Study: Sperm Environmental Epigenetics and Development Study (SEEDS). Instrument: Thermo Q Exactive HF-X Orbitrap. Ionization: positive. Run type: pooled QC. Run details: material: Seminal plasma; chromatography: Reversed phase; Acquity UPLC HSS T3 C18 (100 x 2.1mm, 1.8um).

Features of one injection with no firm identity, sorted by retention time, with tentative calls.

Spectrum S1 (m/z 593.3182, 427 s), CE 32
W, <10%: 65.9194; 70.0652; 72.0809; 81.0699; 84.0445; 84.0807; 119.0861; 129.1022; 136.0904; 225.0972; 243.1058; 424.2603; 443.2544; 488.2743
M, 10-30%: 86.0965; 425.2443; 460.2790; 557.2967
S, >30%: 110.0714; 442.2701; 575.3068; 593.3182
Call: Neutral losses: H2O to 575.3068, 2 H2O to 557.2967. Ranked ion formulas (unconfirmed): C29H45N4O9+, score 0.52. Top candidate: [M+H]+ of C29H44N4O9. Assuming C29H45N4O9+: assigned ions: 575.3068 C29H43N4O8+, 557.2967 C29H41N4O7+, 488.2743 C26H38N3O6+, 443.2544 C25H35N2O5+, 442.2701 C25H36N3O4+, 425.2443 C25H33N2O4+, 424.2603 C25H34N3O3+, 225.0972 C8H17O7+, 129.1022 C6H13N2O+, 119.0861 C9H11+, 110.0714 C5H8N3+, 86.0965 C5H12N+, 84.0807 C5H10N+, 84.0445 C4H6NO+, 81.0699 C6H9+, 72.0809 C4H10N+, 70.0652 C4H8N+. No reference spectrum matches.

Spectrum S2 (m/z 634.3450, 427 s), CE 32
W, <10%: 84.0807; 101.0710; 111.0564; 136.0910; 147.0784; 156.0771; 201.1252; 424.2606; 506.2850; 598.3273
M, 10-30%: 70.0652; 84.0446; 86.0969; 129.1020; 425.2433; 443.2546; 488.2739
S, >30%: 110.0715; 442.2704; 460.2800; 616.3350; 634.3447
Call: Neutral losses: H2O to 616.3350. Ranked ion formulas (unconfirmed): C34H49N3NaO7+, score 0.63; C31H48N5O9+, score 0.18. Top candidate: [M+Na]+ of C34H49N3O7. Assuming C34H49N3NaO7+: assigned ions: 616.3350 C34H47N3NaO6+, 488.2739 C24H39N3NaO6+, 425.2433 C25H33N2O4+, 201.1252 C12H18NaO+, 156.0771 C6H10N3O2+, 147.0784 C8H12NaO+, 129.1020 C6H13N2O+, 111.0564 C5H7N2O+, 110.0715 C5H8N3+, 101.0710 C4H9N2O+, 86.0969 C5H12N+, 84.0807 C5H10N+, 84.0446 C4H6NO+, 70.0652 C4H8N+. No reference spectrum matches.

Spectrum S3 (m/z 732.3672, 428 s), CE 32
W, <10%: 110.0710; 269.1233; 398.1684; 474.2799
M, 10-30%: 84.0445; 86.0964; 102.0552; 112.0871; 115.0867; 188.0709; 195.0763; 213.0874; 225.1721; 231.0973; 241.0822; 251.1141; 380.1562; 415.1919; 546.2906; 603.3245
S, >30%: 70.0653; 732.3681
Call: Neutral losses: C5H7NO3 to 603.3245. Small ions: 115.0867 C5H11N2O+, 112.0871 C5H10N3+, 110.0710 C5H8N3+, 102.0552 C4H8NO2+, 86.0964 C5H12N+, 84.0445 C4H6NO+, 70.0653 C4H8N+. Possible markers: 110.0710 (histidine immonium), 86.0964 (leucine or isoleucine immonium), 84.0445 (glutamate or glutamine fragment). No formula scored well. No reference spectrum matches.
